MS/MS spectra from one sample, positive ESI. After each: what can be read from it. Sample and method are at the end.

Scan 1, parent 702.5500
- 97.067[6.9]
- 121.101[12.9] = C9H13+
- 149.134[6.9] = C11H17+
- 184.071[46.5] = C5H15NO4P+
- 264.270[11.5] = C18H34N+
- 265.249[11.6] = C18H33O+
- 279.267[12.4] = C19H35O+
- 313.273[7.8] = C19H37O3+
- 337.272[35.1] = C21H37O3+
- 338.279[11.5]
- 339.290[100.0] = C21H39O3+
- 340.294[19.9]
- 364.261[26.5]
- 559.502[9.7]
Best ion formula, uncertain: C39H77NO7P+. Class: Glycerophospholipids. tR 3088 s.

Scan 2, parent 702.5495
- 184.075[56.3] = C12H10NO+
- 264.267[23.8] = C18H34N+
- 265.267[16.4]
- 279.270[15.8] = C19H35O+
- 280.271[16.9]
- 337.273[61.2] = C21H37O3+
- 338.275[20.2]
- 339.289[100.0] = C21H39O3+
- 340.292[26.5]
- 341.296[9.3]
- 364.259[26.8]
- 365.263[21.0]
- 423.185[9.6]
- 561.522[10.9] = C37H69O3+
Best ion formula, uncertain: C39H77NO7P+. tR 3092 s.

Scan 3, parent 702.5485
- 184.072[51.0] = C5H15NO4P+
- 226.952[12.3]
- 264.267[20.9] = C18H34N+
- 279.266[36.0] = C19H35O+
- 308.294[15.0] = C20H38NO+
- 313.275[15.0] = C19H37O3+
- 337.273[93.3] = C21H37O3+
- 338.275[36.0]
- 339.289[100.0] = C21H39O3+
- 340.293[36.4]
- 364.255[54.2]
- 365.262[18.6]
- 366.254[11.9]
- 520.505[15.8] = C34H66NO2+
Best ion formula, uncertain: C39H77NO7P+. tR 3093 s.

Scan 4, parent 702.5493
- 121.104[11.4]
- 135.117[17.3] = C10H15+
- 184.071[30.6] = C5H15NO4P+
- 264.268[30.4] = C18H34N+
- 279.266[18.9] = C19H35O+
- 311.264[11.1]
- 313.268[17.8]
- 337.274[64.1] = C21H37O3+
- 338.273[18.9]
- 339.288[100.0] = C21H39O3+
- 340.293[44.6]
- 364.260[26.7]
- 365.265[12.5]
- 520.514[14.5]
Best ion formula, uncertain: C39H77NO7P+. Class: Glycerophospholipids. tR 3095 s.

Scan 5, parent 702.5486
- 123.119[11.9]
- 137.131[12.7] = C10H17+
- 155.008[10.0] = C3H8O5P+
- 184.072[40.8] = C5H15NO4P+
- 226.948[14.1]
- 264.268[21.1] = C18H34N+
- 265.256[14.1]
- 279.269[25.1] = C19H35O+
- 282.273[10.0]
- 337.271[51.4] = C21H37O3+
- 338.276[15.4]
- 339.287[100.0] = C21H39O3+
- 340.291[27.3]
- 364.258[23.0]
Best ion formula, uncertain: C39H77NO7P+. Class: Glycerophospholipids. tR 3098 s.

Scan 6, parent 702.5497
- 184.072[49.2] = C5H15NO4P+
- 261.255[11.7] = C19H33+
- 264.271[42.8] = C18H34N+
- 265.260[12.5]
- 279.268[26.9] = C19H35O+
- 280.270[11.0]
- 313.267[10.6]
- 337.273[100.0] = C21H37O3+
- 338.276[15.1]
- 339.288[90.5] = C21H39O3+
- 340.290[34.1]
- 341.292[19.7]
- 364.263[60.6]
- 520.526[11.0]
Best ion formula, uncertain: C39H77NO7P+. Class: Glycerophospholipids. This scan alone may not settle the call. tR 3099 s.

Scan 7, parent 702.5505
- 109.098[16.0]
- 149.132[16.0] = C11H17+
- 163.153[14.8]
- 184.072[37.9] = C5H15NO4P+
- 264.268[40.6] = C18H34N+
- 265.269[21.9]
- 279.270[25.8] = C19H35O+
- 313.270[19.1] = C19H37O3+
- 337.276[63.7]
- 338.278[19.5]
- 339.289[100.0] = C21H39O3+
- 340.292[45.7]
- 364.259[24.6]
- 561.516[19.9]
Best ion formula, uncertain: C39H77NO7P+. Class: Glycerophospholipids. This scan alone may not settle the call. tR 3100 s.

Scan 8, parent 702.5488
- 121.099[16.5] = C9H13+
- 184.073[53.1]
- 226.955[21.0]
- 264.269[39.9] = C18H34N+
- 265.245[16.9]
- 265.275[13.2]
- 313.275[17.3]
- 337.274[65.4] = C21H37O3+
- 338.275[30.4]
- 339.289[100.0] = C21H39O3+
- 340.296[27.1]
- 341.291[14.8]
- 364.260[42.4]
- 365.261[22.2]
Best ion formula, uncertain: C39H77NO7P+. tR 3105 s.

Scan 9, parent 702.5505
- 113.094[14.9] = C7H13O+
- 149.129[14.5]
- 184.071[34.7] = C5H15NO4P+
- 261.258[25.2] = C19H33+
- 263.233[12.2] = C18H31O+
- 264.268[50.0] = C18H34N+
- 265.253[18.3] = C18H33O+
- 279.274[19.1]
- 337.274[73.3] = C21H37O3+
- 339.289[100.0] = C21H39O3+
- 340.295[34.0]
- 341.295[25.2]
- 364.257[47.3] = C18H39NO4P+
- 520.504[14.1]
Best ion formula, uncertain: C39H77NO7P+. This scan alone may not settle the call. tR 3106 s.

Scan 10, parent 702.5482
- 97.064[14.5] = C6H9O+
- 98.982[13.5] = H4O4P+
- 135.114[12.2]
- 184.074[23.8]
- 226.947[12.9]
- 261.258[17.4] = C19H33+
- 264.266[23.8] = C18H34N+
- 266.288[11.3]
- 313.274[13.2] = C19H37O3+
- 337.273[72.7] = C21H37O3+
- 338.275[19.6]
- 339.288[100.0] = C21H39O3+
- 340.292[21.9]
- 364.257[26.0] = C18H39NO4P+
Best ion formula, uncertain: C39H77NO7P+. tR 3108 s.

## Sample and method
Source: Homo sapiens
MS platform: maXis
Clinical group: cystic fibrosis
Method: maXis instrument, HPLC
Material: sputum
Data set: CF sputum HPLC CF v non-CF maxis
Accession: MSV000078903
